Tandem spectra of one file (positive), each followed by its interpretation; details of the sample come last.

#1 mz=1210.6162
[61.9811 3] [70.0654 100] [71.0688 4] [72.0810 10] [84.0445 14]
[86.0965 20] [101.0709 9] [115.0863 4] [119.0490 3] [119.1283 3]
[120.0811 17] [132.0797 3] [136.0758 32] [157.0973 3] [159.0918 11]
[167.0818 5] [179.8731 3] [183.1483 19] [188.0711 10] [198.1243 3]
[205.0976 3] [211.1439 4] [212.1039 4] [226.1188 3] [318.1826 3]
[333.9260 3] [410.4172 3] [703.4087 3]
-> No confident formula. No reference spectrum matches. Elutes at 4.4 min.

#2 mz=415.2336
[53.9165 5] [70.0654 100] [C4H8N+] [86.0965 9] [C5H12N+] [183.1491 85] [C10H19N2O+] [188.0715 11] [C11H10NO2+]
[192.2395 7] [211.1447 37] [C11H19N2O2+] [396.0725 9] [415.2356 9] [C22H31N4O4+ (precursor)]
-> Tentatively CCC(C)C(NC(=O)C1CCCN1)C(=O)NC(Cc1c[nH]c2ccccc12)C(=O)O or a related isomer (C22H30N4O4, [M+H]+). Elutes at 3.8 min.
Possible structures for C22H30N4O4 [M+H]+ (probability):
CC(C)CC(NC(=O)C1CCCN1)C(=O)NC(Cc1c[nH]c2ccccc12)C(=O)O (23%)
CCC(C)C(NC(=O)C1CCCN1)C(=O)NC(Cc1c[nH]c2ccccc12)C(=O)O (10%)
something else (67%)

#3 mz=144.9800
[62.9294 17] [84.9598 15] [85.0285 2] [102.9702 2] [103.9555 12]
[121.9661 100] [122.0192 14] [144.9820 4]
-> Likely inorganic or metal-containing ion. Elutes at 4.3 min.

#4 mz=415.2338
[70.0654 100] [C4H8N+] [86.0965 12] [C5H12N+] [146.0599 2] [159.0915 3] [183.1491 77] [C10H19N2O+]
[184.1526 6] [188.0702 17] [C11H10NO2+] [205.0971 13] [C11H13N2O2+] [211.1440 33] [C11H19N2O2+] [318.1809 10] [C17H24N3O3+]
[415.2330 6] [C22H31N4O4+ (precursor)]
-> Tentatively CCC(C)C(NC(=O)C1CCCN1)C(=O)NC(Cc1c[nH]c2ccccc12)C(=O)O or a related isomer (C22H30N4O4, [M+H]+). Elutes at 4.4 min.
Possible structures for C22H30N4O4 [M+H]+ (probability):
CC(C)CC(NC(=O)C1CCCN1)C(=O)NC(Cc1c[nH]c2ccccc12)C(=O)O (23%)
CCC(C)C(NC(=O)C1CCCN1)C(=O)NC(Cc1c[nH]c2ccccc12)C(=O)O (10%)
something else (67%)

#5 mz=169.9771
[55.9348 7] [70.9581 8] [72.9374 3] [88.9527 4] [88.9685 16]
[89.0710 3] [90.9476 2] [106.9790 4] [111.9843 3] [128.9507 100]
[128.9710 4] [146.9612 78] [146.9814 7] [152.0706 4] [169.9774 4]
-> Likely inorganic or metal-containing ion. Elutes at 4.0 min.

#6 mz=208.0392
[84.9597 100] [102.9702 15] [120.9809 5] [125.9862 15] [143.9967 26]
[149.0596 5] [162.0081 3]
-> Reads as calcium adduct ion (CaC7H10N3O2+). Elutes at 4.0 min.

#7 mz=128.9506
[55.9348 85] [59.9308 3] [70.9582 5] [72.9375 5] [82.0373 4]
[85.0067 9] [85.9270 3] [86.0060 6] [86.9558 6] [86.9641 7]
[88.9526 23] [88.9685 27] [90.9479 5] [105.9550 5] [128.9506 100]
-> Likely inorganic or metal-containing ion. Elutes at 4.2 min.

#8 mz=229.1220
[98.9954 4] [105.0338 5] [C7H5O+] [211.1115 80] [C15H15O+] [229.1223 100] [C15H17O2+ (precursor)]
-> Likely formula C15H16O2 ([M+H]+, ion C15H17O2+). Elutes at 4.0 min.

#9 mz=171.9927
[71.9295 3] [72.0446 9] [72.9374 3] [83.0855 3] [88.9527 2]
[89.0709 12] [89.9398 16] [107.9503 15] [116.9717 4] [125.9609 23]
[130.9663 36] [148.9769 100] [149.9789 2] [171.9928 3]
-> Likely inorganic or metal-containing ion. Elutes at 4.0 min.

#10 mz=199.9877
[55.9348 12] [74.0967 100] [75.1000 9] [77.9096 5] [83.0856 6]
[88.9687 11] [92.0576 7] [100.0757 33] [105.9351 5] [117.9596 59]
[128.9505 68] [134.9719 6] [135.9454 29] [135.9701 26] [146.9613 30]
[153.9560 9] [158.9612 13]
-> Likely inorganic or metal-containing ion. Elutes at 4.1 min.

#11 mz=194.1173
[58.0656 20] [C3H8N+] [71.9521 19] [107.0491 2] [111.9683 5] [111.9850 1]
[112.9666 5] [112.9782 7] [130.9663 4] [130.9764 1] [130.9888 8]
[135.0440 57] [C8H7O2+] [136.0481 2] [148.9772 8] [194.1174 100] [C11H16NO2+ (precursor)]
-> Likely formula C11H16NO2 ([M]+, ion C11H16NO2+). Elutes at 4.3 min.
Possible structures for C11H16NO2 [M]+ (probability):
(4-carboxyphenyl)methyl-trimethylazanium, C[N+](C)(C)Cc1ccc(C(=O)O)cc1 (48%)
(3-carboxyphenyl)methyl-trimethylazanium, C[N+](C)(C)Cc1cccc(C(=O)O)c1 (3%)
something else (49%)

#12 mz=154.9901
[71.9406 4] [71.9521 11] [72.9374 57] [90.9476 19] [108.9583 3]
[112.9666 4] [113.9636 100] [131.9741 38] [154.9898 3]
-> Likely inorganic or metal-containing ion. Elutes at 4.3 min.

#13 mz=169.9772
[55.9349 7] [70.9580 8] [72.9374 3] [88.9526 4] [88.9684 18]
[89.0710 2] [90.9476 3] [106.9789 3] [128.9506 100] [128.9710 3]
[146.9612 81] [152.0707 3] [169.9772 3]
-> Likely inorganic or metal-containing ion. Elutes at 4.6 min.

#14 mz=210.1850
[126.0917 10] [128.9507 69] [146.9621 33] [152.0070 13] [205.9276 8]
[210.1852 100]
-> Likely inorganic or metal-containing ion. This scan alone may not settle the call. Elutes at 4.5 min.

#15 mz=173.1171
[55.0547 5] [C4H7+] [59.0496 5] [C3H7O+] [67.0545 88] [C5H7+] [71.0495 3] [81.0700 9] [C6H9+]
[83.0856 9] [C6H11+] [85.0648 3] [89.9399 4] [95.0855 5] [C7H11+] [109.1012 100] [C8H13+]
[110.1048 3] [119.0856 6] [C9H11+] [125.9611 5] [130.9666 5] [137.0961 4]
[148.9768 16] [149.9406 4] [149.9790 6] [150.0141 5] [173.1170 8] [C9H17O3+ (precursor)]
-> Likely formula C9H16O3 ([M+H]+, ion C9H17O3+). Elutes at 4.4 min.

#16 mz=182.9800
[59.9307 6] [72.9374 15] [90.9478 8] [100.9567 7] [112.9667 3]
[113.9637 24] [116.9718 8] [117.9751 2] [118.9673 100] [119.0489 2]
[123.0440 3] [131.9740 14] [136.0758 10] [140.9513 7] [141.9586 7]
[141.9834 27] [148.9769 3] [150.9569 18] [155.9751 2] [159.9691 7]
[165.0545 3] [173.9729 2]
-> Likely inorganic or metal-containing ion. Elutes at 4.3 min.

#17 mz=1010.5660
[52.0186 4] [56.0196 3] [70.0654 50] [C4H8N+] [72.0811 18] [C4H10N+] [84.0445 18] [C4H6NO+]
[86.0964 100] [C5H12N+] [101.0708 35] [C4H9N2O+] [110.0707 5] [C5H8N3+] [120.0801 6] [C8H10N+] [130.0657 6] [C9H8N+]
[131.1179 7] [C6H15N2O+] [136.0757 20] [C8H10NO+] [159.0914 25] [C10H11N2+] [170.0598 5] [C11H8NO+] [242.1503 18] [C11H20N3O3+]
[298.1163 6] [C12H12N9O+] [315.1447 7] [338.2078 21] [789.4464 6] [C33H61N10O12+] [977.5720 6]
-> Likely formula C49H75N11O12 ([M+H]+, ion C49H76N11O12+). Elutes at 4.3 min.

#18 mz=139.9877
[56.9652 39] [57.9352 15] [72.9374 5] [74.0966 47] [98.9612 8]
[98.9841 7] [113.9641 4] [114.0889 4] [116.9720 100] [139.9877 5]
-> Likely inorganic or metal-containing ion. Elutes at 4.2 min.

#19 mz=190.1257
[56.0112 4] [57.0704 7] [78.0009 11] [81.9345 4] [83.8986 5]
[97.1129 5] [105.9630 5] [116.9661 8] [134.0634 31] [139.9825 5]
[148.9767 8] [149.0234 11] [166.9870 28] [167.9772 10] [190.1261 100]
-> Tentative composition C9H20NOS+. This scan alone may not settle the call. Elutes at 4.1 min.

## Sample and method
Mass spectrometer: Q Exactive
Preparation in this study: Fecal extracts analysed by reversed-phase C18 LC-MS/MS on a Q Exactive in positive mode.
Run type: medium control
Study: ONR Primary - Rat - fecal
Accession: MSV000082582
